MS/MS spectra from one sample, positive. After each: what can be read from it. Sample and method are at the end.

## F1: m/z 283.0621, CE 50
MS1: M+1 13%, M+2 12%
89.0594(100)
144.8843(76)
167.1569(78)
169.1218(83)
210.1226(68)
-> Composition C9H16KN4O2S+; not identified further. This ion alone may not settle the call. Much of the strong signal is not assigned to this ion. Elutes at 8.9 min.

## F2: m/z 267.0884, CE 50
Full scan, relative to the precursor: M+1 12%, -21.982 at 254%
75.9669(49)
146.4123(50)
180.0201(54) C5H7N3NaOS+
192.0564(100) C7H11N3NaS+
-> Composition C9H16N4NaO2S+; not identified further. This ion alone may not settle the call. Confidence 0.93. Elutes at 8.9 min.

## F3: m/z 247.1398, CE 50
70.0283(15) C3H4NO+
70.0651(100) C4H8N+
74.0237(22) C2H4NO2+
86.0967(41) C5H12N+
116.0710(46) C5H10NO2+
121.9906(18)
144.9929(22)
175.1187(43) C6H15N4O2+
188.0923(50) C8H14NO4+
247.1404(58) C9H19N4O4+ (precursor)
-> Ion formula probably C9H19N4O4+. A better scan would help confirm this. Confidence 0.87. The spectrum may be mixed. Elutes at 9.0 min.

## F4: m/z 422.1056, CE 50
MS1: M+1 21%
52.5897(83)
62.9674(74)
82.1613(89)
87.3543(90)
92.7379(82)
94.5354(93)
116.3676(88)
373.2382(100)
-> Ion formula probably C14H25KNO11+. This ion alone may not settle the call. Much of the strong signal is not assigned to this ion. Elutes at 9.0 min.

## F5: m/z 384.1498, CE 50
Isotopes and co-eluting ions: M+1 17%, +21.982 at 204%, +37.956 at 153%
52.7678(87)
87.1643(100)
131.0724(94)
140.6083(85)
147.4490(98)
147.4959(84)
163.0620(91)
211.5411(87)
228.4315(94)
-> Ion formula probably C14H26NO11+. A better scan would help confirm this. Much of the strong signal is not assigned to this ion. Elutes at 9.0 min.

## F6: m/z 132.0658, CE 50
43.0290(8)
44.0494(65) C2H6N+
86.0600(4) C4H8NO+
90.0549(100) C3H8NO2+
-> Tentatively N-acetylalanine, CC(=O)NC(C)C(=O)O (C5H9NO3, [M+H]+). Likely class: Carboxylic acids and derivatives. Confidence 0.67. The spectrum may be mixed. Elutes at 9.0 min.
Ranked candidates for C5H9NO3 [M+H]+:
- N-acetylalanine, CC(=O)NC(C)C(=O)O (0.67)
- none of these (0.33)

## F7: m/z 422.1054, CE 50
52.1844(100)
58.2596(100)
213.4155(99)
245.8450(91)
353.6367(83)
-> Ion formula probably C14H25KNO11+. This ion alone may not settle the call. Much of the strong signal is not assigned to this ion. The spectrum may be mixed. Elutes at 9.1 min.

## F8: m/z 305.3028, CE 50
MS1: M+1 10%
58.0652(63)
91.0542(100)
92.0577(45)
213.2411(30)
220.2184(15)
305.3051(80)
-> Benzododecinium, CCCCCCCCCCCC[N+](C)(C)Cc1ccccc1 or a close isomer (C21H38N, [M]+). Likely class: Benzene and substituted derivatives. What was isolated is the M+1 isotope of that ion. Confidence 0.90. Elutes at 9.1 min.

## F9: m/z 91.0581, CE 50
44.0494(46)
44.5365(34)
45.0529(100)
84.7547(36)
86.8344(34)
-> Composition C3H8NO2+; not identified further. What was isolated is the M+1 isotope of that ion. The spectrum may be mixed. Elutes at 9.1 min.

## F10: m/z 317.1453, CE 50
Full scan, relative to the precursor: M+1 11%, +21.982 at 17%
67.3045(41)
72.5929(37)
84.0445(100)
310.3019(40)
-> Composition C12H21N4O6+; not identified further. A better scan would help confirm this. Much of the strong signal is not assigned to this ion. Elutes at 9.2 min.

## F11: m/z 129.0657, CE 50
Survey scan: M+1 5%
83.0603(100) C4H7N2+
84.0808(7)
112.0998(10)
112.1116(10)
129.0658(42) C5H9N2O2+ (precursor)
-> C5H9N2O2+; most likely C5H8N2O2 as [M+H]+. No structure assigned. Likely class: Carboxylic acids and derivatives. A better scan would help confirm this. Confidence 0.89. Elutes at 9.2 min.

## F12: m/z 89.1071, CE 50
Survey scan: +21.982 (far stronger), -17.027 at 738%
60.3514(26)
72.0810(100) C4H10N+
-> Likely Putrescine, NCCCCN (C4H12N2, [M+H]+). Likely class: Organonitrogen compounds. A better scan would help confirm this. Confidence 0.89. Elutes at 9.2 min.
Ranked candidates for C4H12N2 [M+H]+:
- Putrescine, NCCCCN (0.89)
- none of these (0.11)

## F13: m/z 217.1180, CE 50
70.0651(100) C4H8N+
74.8577(15)
76.4240(14)
80.9479(18)
86.1830(18)
-> Composition C9H17N2O4+; not identified further. Likely class: Carboxylic acids and derivatives. Confidence 0.99. The spectrum may be mixed. Elutes at 9.3 min.
Ranked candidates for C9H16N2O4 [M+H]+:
- 2,5-Bis(acetylamino)pentanoic acid, CC(=O)NCCCC(NC(C)=O)C(=O)O (0.11)
- prolylthreonine, CC(O)C(NC(=O)C1CCCN1)C(=O)O (0.04)
- none of these (0.85)

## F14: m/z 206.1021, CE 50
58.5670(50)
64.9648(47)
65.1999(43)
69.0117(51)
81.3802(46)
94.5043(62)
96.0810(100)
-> Ion formula probably C8H16NO5+. Much of the strong signal is not assigned to this ion. Elutes at 9.3 min.

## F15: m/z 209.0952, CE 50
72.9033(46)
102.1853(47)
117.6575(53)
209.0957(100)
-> Ion formula probably C7H17N2O3S+. A better scan would help confirm this. Much of the strong signal is not assigned to this ion. Elutes at 9.3 min.

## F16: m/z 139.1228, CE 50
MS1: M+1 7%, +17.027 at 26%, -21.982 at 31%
42.0338(5) C2H4N+
44.0494(2) C2H6N+
70.0651(6) C4H8N+
84.0804(2) C5H10N+
92.1104(11)
97.0758(4) C5H9N2+
98.0964(11) C6H12N+
111.0916(9) C6H11N2+
121.0395(5)
124.0997(4)
139.1229(100) C8H15N2+ (precursor)
-> Composition C8H15N2+; not identified further. Confidence 1.00. Elutes at 9.3 min.

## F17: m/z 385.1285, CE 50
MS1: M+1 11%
71.0603(23) C3H7N2+
88.0217(68) C3H6NS+
134.0271(67) C4H8NO2S+ (piece *SCCC(N)C(=O)O)
136.0620(100) C5H6N5+ protonated adenine
274.2582(19)
277.8465(20)
-> Likely S-adenosylhomocysteine, Nc1ncnc2c1ncn2C1OC(CSCCC(N)C(=O)O)C(O)C1O (C14H20N6O5S, [M+H]+). Likely class: 5'-deoxyribonucleosides. Confidence 0.88. Elutes at 9.4 min.
Ranked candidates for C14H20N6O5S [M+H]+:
- S-adenosylhomocysteine, Nc1ncnc2c1ncn2C1OC(CSCCC(N)C(=O)O)C(O)C1O (0.88)
- none of these (0.12)

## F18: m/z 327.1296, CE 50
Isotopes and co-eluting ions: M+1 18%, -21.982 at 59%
108.4246(13)
110.0710(100) C5H8N3+
140.4091(15)
152.0824(39) C7H10N3O+
226.2798(14)
245.6245(14)
268.5961(14)
-> C13H19N4O6+; most likely C13H18N4O6 as [M+H]+. No structure assigned. Likely class: Carboxylic acids and derivatives. Confidence 0.99. Elutes at 9.5 min.
Ranked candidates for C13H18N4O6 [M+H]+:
- CC(=O)NC(Cc1cnc[nH]1)C(=O)NC(CCC(=O)O)C(=O)O (in silico) (0.14)
- none of these (0.86)

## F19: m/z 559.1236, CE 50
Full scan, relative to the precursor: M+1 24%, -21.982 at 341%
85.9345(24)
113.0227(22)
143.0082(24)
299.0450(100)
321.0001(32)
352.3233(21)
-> Not annotated. Elutes at 9.6 min.

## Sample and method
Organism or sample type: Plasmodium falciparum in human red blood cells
Instrument: Thermo Orbitrap Exploris 240
Sample: health: infected; dose: 41 µM; strain: PfD7-GFP; material: red blood cells; time: 12 h; chromatography: HILIC; Atlantis Premier BEH Z-HILIC (100 x 2.1mm, 1.7um)
Study: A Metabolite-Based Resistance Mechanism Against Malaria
